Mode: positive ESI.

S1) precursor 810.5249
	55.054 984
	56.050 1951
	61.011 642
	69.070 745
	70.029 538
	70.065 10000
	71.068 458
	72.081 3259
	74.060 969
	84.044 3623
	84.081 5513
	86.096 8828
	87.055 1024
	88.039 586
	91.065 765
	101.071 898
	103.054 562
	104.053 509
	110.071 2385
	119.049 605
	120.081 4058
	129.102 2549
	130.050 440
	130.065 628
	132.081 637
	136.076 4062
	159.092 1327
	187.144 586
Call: Fragments with one fitting formula: 159.092 C10H11N2+, 136.076 C8H10NO+, 132.081 C9H10N+, 130.065 C9H8N+, 129.102 C6H13N2O+, 120.081 C8H10N+, 110.071 C5H8N3+, 103.054 C8H7+, 101.071 C4H9N2O+, 88.039 C3H6NO2+, 87.055 C3H7N2O+, 86.096 C5H12N+, 84.081 C5H10N+, 84.044 C4H6NO+, 74.060 C3H8NO+, 72.081 C4H10N+, 70.065 C4H8N+, 70.029 C3H4NO+, 69.070 C5H9+, 56.050 C3H6N+, 55.054 C4H7+. Commonly read as 136.076 (tyrosine immonium), 120.081 (phenylalanine immonium), 110.071 (histidine immonium), though other structures fit. RT 315 s.

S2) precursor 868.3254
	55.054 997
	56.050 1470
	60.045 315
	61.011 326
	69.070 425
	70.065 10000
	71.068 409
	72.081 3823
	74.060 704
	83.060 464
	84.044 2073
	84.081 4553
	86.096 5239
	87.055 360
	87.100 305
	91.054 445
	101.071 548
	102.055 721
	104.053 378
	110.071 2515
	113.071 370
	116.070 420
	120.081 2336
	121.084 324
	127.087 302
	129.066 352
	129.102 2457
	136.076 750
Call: Fragments with one fitting formula: 136.076 C8H10NO+, 129.102 C6H13N2O+, 120.081 C8H10N+, 110.071 C5H8N3+, 102.055 C4H8NO2+, 101.071 C4H9N2O+, 86.096 C5H12N+, 84.081 C5H10N+, 84.044 C4H6NO+, 74.060 C3H8NO+, 72.081 C4H10N+, 70.065 C4H8N+, 56.050 C3H6N+, 55.054 C4H7+. Commonly read as 120.081 (phenylalanine immonium), 110.071 (histidine immonium), 86.096 (leucine or isoleucine immonium), though other structures fit. RT 316 s.

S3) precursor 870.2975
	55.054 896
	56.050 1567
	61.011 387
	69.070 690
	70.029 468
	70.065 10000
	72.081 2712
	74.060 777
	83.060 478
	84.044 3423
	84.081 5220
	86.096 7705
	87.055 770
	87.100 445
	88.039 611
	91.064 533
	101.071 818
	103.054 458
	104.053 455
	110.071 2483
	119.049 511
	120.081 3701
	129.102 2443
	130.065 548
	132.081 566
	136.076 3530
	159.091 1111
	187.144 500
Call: Fragments with one fitting formula: 159.091 C10H11N2+, 136.076 C8H10NO+, 132.081 C9H10N+, 130.065 C9H8N+, 129.102 C6H13N2O+, 120.081 C8H10N+, 110.071 C5H8N3+, 101.071 C4H9N2O+, 88.039 C3H6NO2+, 87.055 C3H7N2O+, 86.096 C5H12N+, 84.081 C5H10N+, 84.044 C4H6NO+, 74.060 C3H8NO+, 72.081 C4H10N+, 70.065 C4H8N+, 69.070 C5H9+, 56.050 C3H6N+, 55.054 C4H7+. Commonly read as 136.076 (tyrosine immonium), 120.081 (phenylalanine immonium), 110.071 (histidine immonium), though other structures fit. RT 320 s.

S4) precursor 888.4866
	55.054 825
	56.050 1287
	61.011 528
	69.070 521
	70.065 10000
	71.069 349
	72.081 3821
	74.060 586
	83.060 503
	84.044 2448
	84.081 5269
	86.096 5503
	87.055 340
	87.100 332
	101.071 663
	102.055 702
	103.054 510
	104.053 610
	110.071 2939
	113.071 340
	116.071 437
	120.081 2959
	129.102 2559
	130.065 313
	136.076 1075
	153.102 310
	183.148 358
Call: Fragments with one fitting formula: 136.076 C8H10NO+, 129.102 C6H13N2O+, 120.081 C8H10N+, 110.071 C5H8N3+, 103.054 C8H7+, 102.055 C4H8NO2+, 101.071 C4H9N2O+, 86.096 C5H12N+, 84.081 C5H10N+, 84.044 C4H6NO+, 83.060 C4H7N2+, 74.060 C3H8NO+, 72.081 C4H10N+, 70.065 C4H8N+, 69.070 C5H9+, 56.050 C3H6N+, 55.054 C4H7+. Commonly read as 120.081 (phenylalanine immonium), 110.071 (histidine immonium), 86.096 (leucine or isoleucine immonium), though other structures fit. RT 315 s.

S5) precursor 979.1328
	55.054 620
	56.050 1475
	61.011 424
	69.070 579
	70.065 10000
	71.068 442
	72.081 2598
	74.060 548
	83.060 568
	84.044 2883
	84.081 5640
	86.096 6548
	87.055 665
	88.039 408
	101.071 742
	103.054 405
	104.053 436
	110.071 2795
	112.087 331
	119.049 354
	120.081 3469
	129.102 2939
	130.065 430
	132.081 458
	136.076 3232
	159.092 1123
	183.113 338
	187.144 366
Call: Fragments with one fitting formula: 159.092 C10H11N2+, 136.076 C8H10NO+, 129.102 C6H13N2O+, 120.081 C8H10N+, 110.071 C5H8N3+, 101.071 C4H9N2O+, 87.055 C3H7N2O+, 86.096 C5H12N+, 84.081 C5H10N+, 84.044 C4H6NO+, 83.060 C4H7N2+, 74.060 C3H8NO+, 72.081 C4H10N+, 70.065 C4H8N+, 69.070 C5H9+, 56.050 C3H6N+, 55.054 C4H7+. Commonly read as 136.076 (tyrosine immonium), 120.081 (phenylalanine immonium), 110.071 (histidine immonium), though other structures fit. RT 314 s.

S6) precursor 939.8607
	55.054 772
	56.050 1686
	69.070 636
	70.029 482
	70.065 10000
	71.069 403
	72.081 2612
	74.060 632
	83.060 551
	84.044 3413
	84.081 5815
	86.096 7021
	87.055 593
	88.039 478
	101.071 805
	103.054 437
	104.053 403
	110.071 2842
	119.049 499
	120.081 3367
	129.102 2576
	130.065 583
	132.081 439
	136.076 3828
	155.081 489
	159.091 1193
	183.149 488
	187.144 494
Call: Fragments with one fitting formula: 159.091 C10H11N2+, 136.076 C8H10NO+, 130.065 C9H8N+, 129.102 C6H13N2O+, 120.081 C8H10N+, 110.071 C5H8N3+, 101.071 C4H9N2O+, 87.055 C3H7N2O+, 86.096 C5H12N+, 84.081 C5H10N+, 84.044 C4H6NO+, 83.060 C4H7N2+, 74.060 C3H8NO+, 72.081 C4H10N+, 70.065 C4H8N+, 69.070 C5H9+, 56.050 C3H6N+, 55.054 C4H7+. Commonly read as 136.076 (tyrosine immonium), 120.081 (phenylalanine immonium), 110.071 (histidine immonium), though other structures fit. RT 318 s.

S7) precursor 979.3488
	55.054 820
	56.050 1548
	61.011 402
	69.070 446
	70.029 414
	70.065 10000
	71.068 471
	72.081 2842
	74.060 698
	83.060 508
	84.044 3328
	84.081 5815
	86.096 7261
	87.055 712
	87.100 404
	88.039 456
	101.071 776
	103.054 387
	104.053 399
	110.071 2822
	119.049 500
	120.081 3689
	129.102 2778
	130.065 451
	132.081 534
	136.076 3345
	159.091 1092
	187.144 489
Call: Fragments with one fitting formula: 159.091 C10H11N2+, 136.076 C8H10NO+, 132.081 C9H10N+, 129.102 C6H13N2O+, 120.081 C8H10N+, 110.071 C5H8N3+, 101.071 C4H9N2O+, 87.055 C3H7N2O+, 86.096 C5H12N+, 84.081 C5H10N+, 84.044 C4H6NO+, 83.060 C4H7N2+, 74.060 C3H8NO+, 72.081 C4H10N+, 70.065 C4H8N+, 56.050 C3H6N+, 55.054 C4H7+. Commonly read as 136.076 (tyrosine immonium), 120.081 (phenylalanine immonium), 110.071 (histidine immonium), though other structures fit. RT 316 s.

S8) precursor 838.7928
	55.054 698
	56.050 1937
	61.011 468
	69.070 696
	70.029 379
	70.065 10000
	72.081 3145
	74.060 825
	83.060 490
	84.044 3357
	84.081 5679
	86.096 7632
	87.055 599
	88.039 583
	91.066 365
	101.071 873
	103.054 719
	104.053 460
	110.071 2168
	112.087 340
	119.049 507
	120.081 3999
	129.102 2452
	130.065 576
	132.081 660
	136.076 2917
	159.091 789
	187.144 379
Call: Fragments with one fitting formula: 159.091 C10H11N2+, 136.076 C8H10NO+, 132.081 C9H10N+, 130.065 C9H8N+, 129.102 C6H13N2O+, 120.081 C8H10N+, 110.071 C5H8N3+, 103.054 C8H7+, 101.071 C4H9N2O+, 88.039 C3H6NO2+, 87.055 C3H7N2O+, 86.096 C5H12N+, 84.081 C5H10N+, 84.044 C4H6NO+, 74.060 C3H8NO+, 72.081 C4H10N+, 70.065 C4H8N+, 69.070 C5H9+, 56.050 C3H6N+, 55.054 C4H7+. Commonly read as 136.076 (tyrosine immonium), 120.081 (phenylalanine immonium), 110.071 (histidine immonium), though other structures fit. RT 318 s.

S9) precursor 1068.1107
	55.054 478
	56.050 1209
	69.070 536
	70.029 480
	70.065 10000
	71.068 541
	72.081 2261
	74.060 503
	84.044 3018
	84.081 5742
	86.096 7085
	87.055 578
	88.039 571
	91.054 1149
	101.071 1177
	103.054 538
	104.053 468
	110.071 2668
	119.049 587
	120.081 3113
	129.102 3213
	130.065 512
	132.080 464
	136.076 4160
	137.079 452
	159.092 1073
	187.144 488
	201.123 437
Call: Fragments with one fitting formula: 159.092 C10H11N2+, 136.076 C8H10NO+, 130.065 C9H8N+, 129.102 C6H13N2O+, 120.081 C8H10N+, 110.071 C5H8N3+, 103.054 C8H7+, 101.071 C4H9N2O+, 91.054 C7H7+, 88.039 C3H6NO2+, 87.055 C3H7N2O+, 86.096 C5H12N+, 84.081 C5H10N+, 84.044 C4H6NO+, 74.060 C3H8NO+, 72.081 C4H10N+, 70.065 C4H8N+, 69.070 C5H9+, 56.050 C3H6N+. Commonly read as 136.076 (tyrosine immonium), 120.081 (phenylalanine immonium), 110.071 (histidine immonium), though other structures fit. RT 315 s.

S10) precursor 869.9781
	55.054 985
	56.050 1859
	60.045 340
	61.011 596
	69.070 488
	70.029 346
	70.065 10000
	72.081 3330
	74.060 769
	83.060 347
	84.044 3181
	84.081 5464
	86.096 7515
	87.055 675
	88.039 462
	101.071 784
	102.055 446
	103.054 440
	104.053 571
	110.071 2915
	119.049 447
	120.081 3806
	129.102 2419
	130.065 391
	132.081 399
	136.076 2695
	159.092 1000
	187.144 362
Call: Fragments with one fitting formula: 159.092 C10H11N2+, 136.076 C8H10NO+, 129.102 C6H13N2O+, 120.081 C8H10N+, 110.071 C5H8N3+, 101.071 C4H9N2O+, 87.055 C3H7N2O+, 86.096 C5H12N+, 84.081 C5H10N+, 84.044 C4H6NO+, 74.060 C3H8NO+, 72.081 C4H10N+, 70.065 C4H8N+, 56.050 C3H6N+, 55.054 C4H7+. Commonly read as 136.076 (tyrosine immonium), 120.081 (phenylalanine immonium), 110.071 (histidine immonium), though other structures fit. RT 317 s.

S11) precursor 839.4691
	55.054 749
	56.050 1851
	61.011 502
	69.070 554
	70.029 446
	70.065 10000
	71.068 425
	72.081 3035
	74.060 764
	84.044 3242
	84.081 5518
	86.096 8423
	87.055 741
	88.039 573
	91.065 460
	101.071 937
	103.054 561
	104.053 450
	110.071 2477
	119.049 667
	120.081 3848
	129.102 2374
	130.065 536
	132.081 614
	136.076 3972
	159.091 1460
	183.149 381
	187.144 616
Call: Fragments with one fitting formula: 159.091 C10H11N2+, 136.076 C8H10NO+, 132.081 C9H10N+, 130.065 C9H8N+, 129.102 C6H13N2O+, 120.081 C8H10N+, 110.071 C5H8N3+, 103.054 C8H7+, 101.071 C4H9N2O+, 88.039 C3H6NO2+, 87.055 C3H7N2O+, 86.096 C5H12N+, 84.081 C5H10N+, 84.044 C4H6NO+, 74.060 C3H8NO+, 72.081 C4H10N+, 70.065 C4H8N+, 69.070 C5H9+, 56.050 C3H6N+, 55.054 C4H7+. Commonly read as 136.076 (tyrosine immonium), 120.081 (phenylalanine immonium), 110.071 (histidine immonium), though other structures fit. RT 316 s.

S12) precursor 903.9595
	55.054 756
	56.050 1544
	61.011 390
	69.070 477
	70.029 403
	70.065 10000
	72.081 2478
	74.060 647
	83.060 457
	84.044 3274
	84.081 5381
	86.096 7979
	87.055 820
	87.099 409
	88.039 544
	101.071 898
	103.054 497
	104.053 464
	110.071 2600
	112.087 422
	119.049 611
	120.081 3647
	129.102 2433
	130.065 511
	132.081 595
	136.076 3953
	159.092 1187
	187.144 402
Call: Fragments with one fitting formula: 159.092 C10H11N2+, 136.076 C8H10NO+, 132.081 C9H10N+, 130.065 C9H8N+, 129.102 C6H13N2O+, 120.081 C8H10N+, 110.071 C5H8N3+, 101.071 C4H9N2O+, 88.039 C3H6NO2+, 87.055 C3H7N2O+, 86.096 C5H12N+, 84.081 C5H10N+, 84.044 C4H6NO+, 74.060 C3H8NO+, 72.081 C4H10N+, 70.065 C4H8N+, 56.050 C3H6N+, 55.054 C4H7+. Commonly read as 136.076 (tyrosine immonium), 120.081 (phenylalanine immonium), 110.071 (histidine immonium), though other structures fit. RT 317 s.

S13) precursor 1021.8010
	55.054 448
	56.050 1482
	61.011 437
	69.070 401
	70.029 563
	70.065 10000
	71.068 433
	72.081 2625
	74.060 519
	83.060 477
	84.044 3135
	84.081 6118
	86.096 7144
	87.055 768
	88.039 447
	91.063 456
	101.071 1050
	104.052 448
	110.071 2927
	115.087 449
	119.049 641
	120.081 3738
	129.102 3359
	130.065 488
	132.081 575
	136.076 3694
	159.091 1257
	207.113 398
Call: Fragments with one fitting formula: 159.091 C10H11N2+, 136.076 C8H10NO+, 132.081 C9H10N+, 129.102 C6H13N2O+, 120.081 C8H10N+, 110.071 C5H8N3+, 101.071 C4H9N2O+, 87.055 C3H7N2O+, 86.096 C5H12N+, 84.081 C5H10N+, 84.044 C4H6NO+, 74.060 C3H8NO+, 72.081 C4H10N+, 70.065 C4H8N+, 70.029 C3H4NO+, 56.050 C3H6N+. Commonly read as 136.076 (tyrosine immonium), 120.081 (phenylalanine immonium), 110.071 (histidine immonium), though other structures fit. RT 315 s.

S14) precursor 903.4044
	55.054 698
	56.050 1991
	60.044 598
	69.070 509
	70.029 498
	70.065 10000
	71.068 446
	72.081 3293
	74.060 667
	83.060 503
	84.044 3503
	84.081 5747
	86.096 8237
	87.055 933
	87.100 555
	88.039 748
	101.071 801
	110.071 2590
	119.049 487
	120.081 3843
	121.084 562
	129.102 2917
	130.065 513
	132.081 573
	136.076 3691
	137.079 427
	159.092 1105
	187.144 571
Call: Fragments with one fitting formula: 159.092 C10H11N2+, 136.076 C8H10NO+, 132.081 C9H10N+, 130.065 C9H8N+, 129.102 C6H13N2O+, 120.081 C8H10N+, 110.071 C5H8N3+, 101.071 C4H9N2O+, 88.039 C3H6NO2+, 87.055 C3H7N2O+, 86.096 C5H12N+, 84.081 C5H10N+, 84.044 C4H6NO+, 83.060 C4H7N2+, 74.060 C3H8NO+, 72.081 C4H10N+, 70.065 C4H8N+, 69.070 C5H9+, 60.044 C2H6NO+, 56.050 C3H6N+, 55.054 C4H7+. Commonly read as 136.076 (tyrosine immonium), 120.081 (phenylalanine immonium), 110.071 (histidine immonium), though other structures fit. RT 317 s.

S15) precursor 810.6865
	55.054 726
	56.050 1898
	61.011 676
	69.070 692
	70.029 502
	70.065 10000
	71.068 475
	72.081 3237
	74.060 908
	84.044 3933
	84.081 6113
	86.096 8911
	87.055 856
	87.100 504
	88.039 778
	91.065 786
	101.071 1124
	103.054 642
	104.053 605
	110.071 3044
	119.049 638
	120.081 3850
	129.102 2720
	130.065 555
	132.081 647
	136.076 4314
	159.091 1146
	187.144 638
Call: Fragments with one fitting formula: 159.091 C10H11N2+, 136.076 C8H10NO+, 132.081 C9H10N+, 130.065 C9H8N+, 129.102 C6H13N2O+, 120.081 C8H10N+, 110.071 C5H8N3+, 103.054 C8H7+, 101.071 C4H9N2O+, 88.039 C3H6NO2+, 87.055 C3H7N2O+, 86.096 C5H12N+, 84.081 C5H10N+, 84.044 C4H6NO+, 74.060 C3H8NO+, 72.081 C4H10N+, 70.065 C4H8N+, 70.029 C3H4NO+, 69.070 C5H9+, 56.050 C3H6N+, 55.054 C4H7+. Commonly read as 136.076 (tyrosine immonium), 120.081 (phenylalanine immonium), 110.071 (histidine immonium), though other structures fit. RT 316 s.

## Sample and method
Species: Mus musculus
Instrument: Q Exactive
Material: liver
Extract: 70% methanol
Genotype: Baat knockout
Title: BAAT knockout mouse metabolome
Tags: Mouse, bile acid, BAAT
Accession: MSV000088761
